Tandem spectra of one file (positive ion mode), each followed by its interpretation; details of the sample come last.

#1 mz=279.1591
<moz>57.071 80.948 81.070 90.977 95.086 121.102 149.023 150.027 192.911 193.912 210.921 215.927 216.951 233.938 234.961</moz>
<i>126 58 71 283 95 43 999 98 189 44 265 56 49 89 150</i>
<label>"C4H9+" "" "C6H9+ (loss of C10H14O4)" "" "C7H11+ (loss of C9H12O4)" "C9H13+ (loss of C7H10O4)" "C8H5O3+ (loss of C8H18O)" "" "" "" "" "" "" "" ""</label>
[M+H]+ of C16H22O4; a weak lead is Dibutyl phthalate, CCCCOC(=O)c1ccccc1C(=O)OCCCC or something close to it. Likely class: Benzene and substituted derivatives. Eluted at 16.6 min.
Candidates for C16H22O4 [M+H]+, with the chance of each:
- Dibutyl phthalate, CCCCOC(=O)c1ccccc1C(=O)OCCCC 24%
- Octyl hydrogen phthalate, CCCCCCCCOC(=O)c1ccccc1C(=O)O 3%
- other 73%

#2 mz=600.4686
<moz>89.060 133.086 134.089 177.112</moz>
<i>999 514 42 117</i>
<label>"C4H9O2+" "C6H13O3+" "" "C8H17O4+"</label>
Likely Polidocanol, CCCCCCCCCCCCOCCOCCOCCOCCOCCOCCOCCOCCOCCO or a close isomer (C30H62O10, [M+NH4]+). Likely class: Organooxygen compounds. Eluted at 16.5 min.
Candidates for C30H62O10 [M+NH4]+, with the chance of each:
- Polidocanol, CCCCCCCCCCCCOCCOCCOCCOCCOCCOCCOCCOCCOCCO 84%
- other 16%

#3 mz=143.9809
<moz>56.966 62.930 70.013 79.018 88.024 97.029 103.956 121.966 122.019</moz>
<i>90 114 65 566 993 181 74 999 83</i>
Unknown. Eluted at 16.7 min.

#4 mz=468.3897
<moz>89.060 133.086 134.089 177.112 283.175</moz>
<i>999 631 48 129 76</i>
Likely formula C24H50O7 ([M+NH4]+, ion C24H54NO7+). Likely class: Organooxygen compounds. Eluted at 16.6 min.
Candidates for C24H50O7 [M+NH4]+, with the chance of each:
- Hexaethylene glycol monododecyl ether, CCCCCCCCCCCCOCCOCCOCCOCCOCCOCCO 15%
- CCCCCCCCCCC(C)OCCOCCOCCOCCOCCOCCO (in silico) 5%
- CCCCCCCC(CCCC)OCCOCCOCCOCCOCCOCCO 4%
- other 76%

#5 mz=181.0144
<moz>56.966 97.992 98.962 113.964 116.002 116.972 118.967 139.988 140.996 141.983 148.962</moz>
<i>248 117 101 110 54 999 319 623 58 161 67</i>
Likely inorganic or metal-containing ion. Eluted at 16.7 min.

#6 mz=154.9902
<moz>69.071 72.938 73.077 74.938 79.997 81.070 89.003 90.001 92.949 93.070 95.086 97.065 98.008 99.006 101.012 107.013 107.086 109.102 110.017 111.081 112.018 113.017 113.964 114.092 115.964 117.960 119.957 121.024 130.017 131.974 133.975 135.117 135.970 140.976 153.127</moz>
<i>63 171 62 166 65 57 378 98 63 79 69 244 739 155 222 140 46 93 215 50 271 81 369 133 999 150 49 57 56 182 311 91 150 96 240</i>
Not annotated. Eluted at 16.5 min.

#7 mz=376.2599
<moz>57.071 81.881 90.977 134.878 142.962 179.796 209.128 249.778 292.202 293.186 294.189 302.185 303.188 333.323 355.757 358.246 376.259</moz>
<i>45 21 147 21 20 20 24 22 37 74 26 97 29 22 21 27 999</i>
Tentative composition C21H34N3O3+. The call may need more than this one scan. Eluted at 16.6 min.

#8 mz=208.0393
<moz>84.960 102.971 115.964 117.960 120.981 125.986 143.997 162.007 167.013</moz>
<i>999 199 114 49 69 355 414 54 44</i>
Reads as calcium adduct ion (CaC7H10N3O2+). Eluted at 16.7 min.

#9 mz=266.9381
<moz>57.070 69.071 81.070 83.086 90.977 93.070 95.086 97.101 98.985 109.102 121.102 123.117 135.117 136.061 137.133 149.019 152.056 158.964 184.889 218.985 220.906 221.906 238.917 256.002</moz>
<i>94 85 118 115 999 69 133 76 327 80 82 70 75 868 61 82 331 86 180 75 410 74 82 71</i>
Small ions: 57.070 C4H9+. Eluted at 16.7 min.

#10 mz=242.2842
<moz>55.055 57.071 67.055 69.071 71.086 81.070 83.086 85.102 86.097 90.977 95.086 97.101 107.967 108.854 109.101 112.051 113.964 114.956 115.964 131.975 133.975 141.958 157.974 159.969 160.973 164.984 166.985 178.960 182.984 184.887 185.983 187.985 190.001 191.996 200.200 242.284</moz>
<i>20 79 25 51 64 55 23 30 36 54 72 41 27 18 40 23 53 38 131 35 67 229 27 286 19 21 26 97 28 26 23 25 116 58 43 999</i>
Tentative composition C16H36N+. The call may need more than this one scan. Eluted at 16.6 min.

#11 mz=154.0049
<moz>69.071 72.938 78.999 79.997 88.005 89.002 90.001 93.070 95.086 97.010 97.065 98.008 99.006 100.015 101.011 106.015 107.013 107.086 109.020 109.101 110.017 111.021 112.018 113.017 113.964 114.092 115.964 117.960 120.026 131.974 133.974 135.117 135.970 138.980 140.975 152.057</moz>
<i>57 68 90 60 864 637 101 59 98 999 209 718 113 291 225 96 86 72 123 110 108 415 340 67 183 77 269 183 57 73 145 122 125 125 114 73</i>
No confident match or formula. Eluted at 16.7 min.

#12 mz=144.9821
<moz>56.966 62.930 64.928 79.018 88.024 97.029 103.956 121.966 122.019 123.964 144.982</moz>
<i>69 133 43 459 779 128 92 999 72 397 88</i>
No confident match or formula. Eluted at 16.7 min.

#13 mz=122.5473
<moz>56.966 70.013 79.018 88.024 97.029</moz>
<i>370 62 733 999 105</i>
Unknown. Eluted at 16.4 min.

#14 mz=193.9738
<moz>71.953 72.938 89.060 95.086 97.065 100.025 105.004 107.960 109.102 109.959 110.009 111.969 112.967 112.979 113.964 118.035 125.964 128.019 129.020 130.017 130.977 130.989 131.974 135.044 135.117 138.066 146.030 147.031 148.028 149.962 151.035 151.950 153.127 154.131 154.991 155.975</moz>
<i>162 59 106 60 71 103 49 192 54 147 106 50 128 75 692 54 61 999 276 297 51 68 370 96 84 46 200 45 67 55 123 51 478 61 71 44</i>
Not annotated. Eluted at 16.6 min.

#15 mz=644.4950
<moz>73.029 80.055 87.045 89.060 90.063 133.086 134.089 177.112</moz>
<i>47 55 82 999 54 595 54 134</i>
<label>"C3H5O2+" "" "C4H7O2+" "C4H9O2+" "" "C6H13O3+" "" "C8H17O4+"</label>
Likely formula C32H66O11 ([M+NH4]+, ion C32H70NO11+). Likely class: Organooxygen compounds. Eluted at 16.4 min.
Candidates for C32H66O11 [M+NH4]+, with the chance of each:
- CCCCCCCCCCCCOCCOCCOCCOCCOCCOCCOCCOCCOCCOCCO 37%
- CC(C)CC(C)CC(CC(C)C)OCCOCCOCCOCCOCCOCCOCCOCCOCCOCCO 6%
- CCCCCCCCCCC(C)OCCOCCOCCOCCOCCOCCOCCOCCOCCOCCO (in silico) 4%
- other 53%

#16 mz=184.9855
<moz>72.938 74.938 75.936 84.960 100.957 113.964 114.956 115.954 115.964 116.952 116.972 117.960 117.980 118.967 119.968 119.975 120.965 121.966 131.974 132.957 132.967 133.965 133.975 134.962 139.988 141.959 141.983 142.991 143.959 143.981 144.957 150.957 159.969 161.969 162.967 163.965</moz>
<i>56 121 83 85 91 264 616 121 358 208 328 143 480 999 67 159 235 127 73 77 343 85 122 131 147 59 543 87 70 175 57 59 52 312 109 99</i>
Likely inorganic or metal-containing ion. Eluted at 16.7 min.

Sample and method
Sample origin: Streptomyces nojiriensis
Acquired on: Q Exactive HF
Study design: Test upload of LC-MS data from Streptomyces nojiriensis, strain JCM3382, with three runs that appear to be replicates.
Strain: JCM3382
Study: Test upload 20210730 test Data set
